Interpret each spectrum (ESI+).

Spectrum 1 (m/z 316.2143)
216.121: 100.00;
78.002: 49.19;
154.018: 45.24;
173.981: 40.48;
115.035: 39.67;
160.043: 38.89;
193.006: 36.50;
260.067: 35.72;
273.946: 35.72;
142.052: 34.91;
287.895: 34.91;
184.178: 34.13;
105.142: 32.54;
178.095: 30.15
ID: Ion formula probably C16H30NO5+. This scan alone may not settle the call. Much of the strong signal is not assigned to this ion. RT 2.8 min.

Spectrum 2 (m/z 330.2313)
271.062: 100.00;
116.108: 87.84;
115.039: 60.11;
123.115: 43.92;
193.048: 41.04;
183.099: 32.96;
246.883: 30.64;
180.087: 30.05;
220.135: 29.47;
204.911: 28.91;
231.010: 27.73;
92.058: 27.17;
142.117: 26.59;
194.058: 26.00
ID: Ion formula probably C17H32NO5+. This scan alone may not settle the call. Much of the strong signal is not assigned to this ion. RT 3.1 min.

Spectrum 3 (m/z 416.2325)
224.126: 100.00 "C12H18NO3+";
145.049: 89.11 "C6H9O4+";
202.105: 58.40 "C9H16NO4+";
130.065: 44.56 "C9H8N+";
226.147: 43.07;
120.078: 42.58;
159.066: 39.60 "C7H11O4+";
123.041: 30.69;
131.079: 27.73;
216.122: 27.73 "C10H18NO4+";
151.994: 26.73;
237.004: 26.25;
173.084: 25.73;
131.063: 25.24
ID: Likely formula C20H33NO8 ([M+H]+, ion C20H34NO8+). This scan alone may not settle the call. Confidence 0.81. RT 3.2 min.
Chance of each structure for C20H33NO8 [M+H]+: COC(=O)CCC(=O)OCCN1C(C)(C)CC(OC(=O)CCC(=O)O)CC1(C)C (in silico) 0.14 | not listed 0.86

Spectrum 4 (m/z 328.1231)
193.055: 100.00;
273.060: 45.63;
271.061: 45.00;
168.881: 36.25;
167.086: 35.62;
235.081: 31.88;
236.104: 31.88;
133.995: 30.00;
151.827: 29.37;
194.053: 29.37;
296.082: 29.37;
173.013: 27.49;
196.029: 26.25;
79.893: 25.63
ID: Ion formula probably C18H19ClN3O+. Much of the strong signal is not assigned to this ion. RT 3.2 min.

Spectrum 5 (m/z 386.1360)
299.101: 100.00 "C17H13F2N2O+ (loss of C3H5NO2)";
322.137: 33.74;
300.099: 30.00;
368.106: 25.00;
343.130: 23.33;
368.133: 22.91;
289.048: 21.67;
245.059: 21.25;
342.135: 21.25;
213.012: 20.84;
331.083: 20.42;
148.052: 20.00;
251.075: 19.58;
325.063: 19.17 "C19H11F2O3+ (loss of CH7N3)"
ID: Likely Sarafloxacin, O=C(O)c1cn(-c2ccc(F)cc2)c2cc(N3CCNCC3)c(F)cc2c1=O (C20H17F2N3O3, [M+H]+). This scan alone may not settle the call. Confidence 0.89. RT 3.2 min.
Chance of each structure for C20H17F2N3O3 [M+H]+: Sarafloxacin, O=C(O)c1cn(-c2ccc(F)cc2)c2cc(N3CCNCC3)c(F)cc2c1=O 0.89 | not listed 0.11

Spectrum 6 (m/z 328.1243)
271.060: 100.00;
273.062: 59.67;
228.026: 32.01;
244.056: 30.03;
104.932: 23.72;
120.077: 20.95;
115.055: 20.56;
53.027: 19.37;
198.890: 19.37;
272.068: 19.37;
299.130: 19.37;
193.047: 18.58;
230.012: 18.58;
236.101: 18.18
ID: Tentatively Loxapine, CN1CCN(C2=Nc3ccccc3Oc3ccc(Cl)cc32)CC1 (C18H18ClN3O, [M+H]+). Much of the strong signal is not assigned to this ion. RT 3.3 min.

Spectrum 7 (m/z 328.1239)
271.058: 100.00;
273.065: 65.87;
228.020: 51.22 "C13H7ClNO+";
101.954: 29.88;
215.117: 29.88 "C13H15N2O+";
223.030: 29.88 "C15H8Cl+";
229.014: 29.88 "C12H6ClN2O+ (loss of C6H13N)";
204.006: 29.27;
110.095: 28.66 "C7H12N+";
206.083: 28.05;
243.069: 26.83 "C14H12ClN2+ (loss of C4H7NO)";
94.068: 26.22;
297.062: 26.22;
144.083: 24.39
ID: Ion formula probably C18H19ClN3O+. Confidence 0.68. RT 3.3 min.

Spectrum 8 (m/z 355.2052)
144.081: 100.00 "C10H10N+";
212.127: 20.48 "C11H18NO3+";
158.099: 13.81;
143.072: 12.27;
145.082: 12.27;
224.132: 10.74;
117.071: 9.48 "C9H9+";
194.117: 9.11 "C11H16NO2+";
192.104: 8.48;
208.112: 8.12 "C15H14N+";
205.096: 8.03 "C11H13N2O2+";
155.058: 7.85 "C10H7N2+";
174.091: 7.85 "C11H12NO+";
162.087: 7.67
ID: Ion formula probably C21H27N2O3+. Confidence 0.73. RT 3.3 min.

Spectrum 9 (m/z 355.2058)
144.080: 100.00 "C10H10N+";
212.128: 21.92 "C11H18NO3+";
145.083: 16.82;
134.099: 8.78;
224.125: 6.91 "C12H18NO3+";
198.110: 6.83 "C10H16NO3+";
117.068: 6.76;
213.130: 5.78;
143.071: 5.33 "C7H11O3+";
143.093: 4.80;
313.086: 4.58;
178.111: 4.28;
158.102: 4.05;
172.083: 4.05
ID: Ion formula probably C21H27N2O3+. Confidence 0.68. RT 3.4 min.

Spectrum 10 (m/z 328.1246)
271.063: 100.00 "C15H12ClN2O+ (loss of C3H7N)";
193.050: 35.23 "C10H10ClN2+";
273.060: 34.99;
228.022: 29.93 "C13H7ClNO+";
200.024: 19.17 "C12H7ClN+";
164.049: 18.14;
194.056: 17.75;
297.078: 17.75 "C17H14ClN2O+ (loss of CH5N)";
272.062: 12.83;
207.093: 10.88;
254.023: 10.10;
219.068: 9.20 "C12H12ClN2+";
255.040: 9.20;
194.910: 8.94
ID: Tentatively Loxapine, CN1CCN(C2=Nc3ccccc3Oc3ccc(Cl)cc32)CC1 (C18H18ClN3O, [M+H]+). Confidence 0.58. RT 3.5 min.
Chance of each structure for C18H18ClN3O [M+H]+: Loxapine, CN1CCN(C2=Nc3ccccc3Oc3ccc(Cl)cc32)CC1 0.58 | not listed 0.42

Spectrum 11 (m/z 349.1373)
264.078: 100.00 "C12H14N3O2S+ (loss of C4H7NO)";
183.090: 62.70;
180.082: 35.01;
184.093: 31.15;
168.065: 29.22 "C8H10NO3+";
198.077: 25.78;
172.070: 22.30 "C6H10N3O3+";
122.058: 21.15;
229.057: 19.23;
266.076: 18.46 "C15H12N3S+ (loss of CH9NO3)";
185.108: 18.08;
248.054: 18.08;
250.899: 18.08;
291.060: 18.08
ID: Tentatively Torasemide, Cc1cccc(Nc2ccncc2S(=O)(=O)NC(=O)NC(C)C)c1 (C16H20N4O3S, [M+H]+). This scan alone may not settle the call. Confidence 0.51. RT 3.5 min.
Chance of each structure for C16H20N4O3S [M+H]+: Torasemide, Cc1cccc(Nc2ccncc2S(=O)(=O)NC(=O)NC(C)C)c1 0.51 | 1-[[4-(3-methylanilino)-3-pyridinyl]sulfonyl]-3-propylurea, CCCNC(=O)NS(=O)(=O)c1cnccc1Nc1cccc(C)c1 0.04 | Cc1ccc(Nc2ccncc2S(=O)(=O)NC(=O)NC(C)C)cc1 0.03 | not listed 0.42

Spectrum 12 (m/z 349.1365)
264.080: 100.00 "C12H14N3O2S+ (loss of C4H7NO)";
168.068: 37.62 "C5H14NO3S+";
183.089: 36.40;
182.083: 31.54 "C6H16NO3S+";
265.086: 26.22;
191.067: 20.63;
137.017: 19.42 "C6H5N2S+";
219.056: 17.24;
230.048: 16.99;
125.017: 16.26 "C5H5N2S+";
181.082: 15.05;
218.997: 14.07;
201.057: 13.83 "C9H13O3S+";
333.151: 13.35
ID: Tentatively Torasemide, Cc1cccc(Nc2ccncc2S(=O)(=O)NC(=O)NC(C)C)c1 (C16H20N4O3S, [M+H]+). Confidence 0.58. RT 3.5 min.
Chance of each structure for C16H20N4O3S [M+H]+: Torasemide, Cc1cccc(Nc2ccncc2S(=O)(=O)NC(=O)NC(C)C)c1 0.58 | not listed 0.42

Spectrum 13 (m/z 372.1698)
105.071: 100.00 "C8H9+";
240.125: 87.89 "C13H14N5+";
202.105: 37.89;
197.106: 37.11 "C13H13N2+";
241.135: 33.33 "C15H17N2O+";
197.044: 32.57;
271.058: 32.57;
317.724: 31.81;
192.873: 30.30;
209.011: 28.78;
314.871: 28.03;
103.054: 27.27 "C8H7+";
220.118: 25.00 "C10H14N5O+";
120.020: 24.24
ID: Tentatively Metrifudil, Cc1ccccc1CNc1ncnc2c1ncn2C1OC(CO)C(O)C1O or a related isomer (C18H21N5O4, [M+H]+). Confidence 0.50. RT 3.5 min.
Chance of each structure for C18H21N5O4 [M+H]+: OCC1OC(n2cnc3c(NCCc4ccccc4)ncnc32)C(O)C1O 0.30 | Metrifudil, Cc1ccccc1CNc1ncnc2c1ncn2C1OC(CO)C(O)C1O 0.10 | Cc1cccc(CNc2ncnc3c2ncn3C2OC(CO)C(O)C2O)c1 0.04 | OCC1OC(n2ncc3c(NCCc4ccccc4)ncnc32)C(O)C1O 0.04 | not listed 0.52

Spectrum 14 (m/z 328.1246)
271.063: 100.00 "C15H12ClN2O+ (loss of C3H7N)";
193.052: 49.68 "C10H10ClN2+";
273.059: 32.50;
228.020: 27.86 "C13H7ClNO+";
272.066: 25.73;
297.079: 20.65 "C17H14ClN2O+ (loss of CH5N)";
194.054: 14.31;
164.049: 9.42;
200.027: 9.32 "C12H7ClN+";
174.012: 6.80 "C10H5ClN+";
244.053: 6.55 "C14H11ClNO+ (loss of C4H8N2)";
235.083: 6.50 "C15H11N2O+ (loss of C3H8ClN)";
220.051: 6.35 "C12H11ClNO+";
118.064: 6.20 "C8H8N+"
ID: Composition C18H19ClN3O+; not identified further. Class: Benzoxazines. Confidence 1.00. RT 3.7 min.

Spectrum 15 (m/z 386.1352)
299.100: 100.00;
342.142: 46.78 "C19H18F2N3O+ (loss of CO2)";
300.103: 34.69;
285.080: 19.69;
256.058: 16.96 "C15H8F2NO+";
271.078: 16.17;
283.070: 16.17 "C16H9F2N2O+";
257.062: 15.60;
272.083: 15.41;
281.093: 14.82;
368.115: 14.62 "C20H16F2N3O2+ (loss of H2O)";
322.129: 14.43;
279.085: 13.45;
386.138: 11.50
ID: Tentatively Sarafloxacin, O=C(O)c1cn(-c2ccc(F)cc2)c2cc(N3CCNCC3)c(F)cc2c1=O (C20H17F2N3O3, [M+H]+). Class: Quinolines and derivatives. Confidence 0.58. RT 3.7 min.
Chance of each structure for C20H17F2N3O3 [M+H]+: Sarafloxacin, O=C(O)c1cn(-c2ccc(F)cc2)c2cc(N3CCNCC3)c(F)cc2c1=O 0.58 | not listed 0.42

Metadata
Acquired on: maXis
Preparation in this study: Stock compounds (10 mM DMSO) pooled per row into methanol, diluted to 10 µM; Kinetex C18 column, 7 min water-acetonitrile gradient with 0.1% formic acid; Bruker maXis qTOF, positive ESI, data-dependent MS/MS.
Dose: 10 µM
Extract: methanol
Run type: standard
Data set: NIH Pharmacologically Active Library
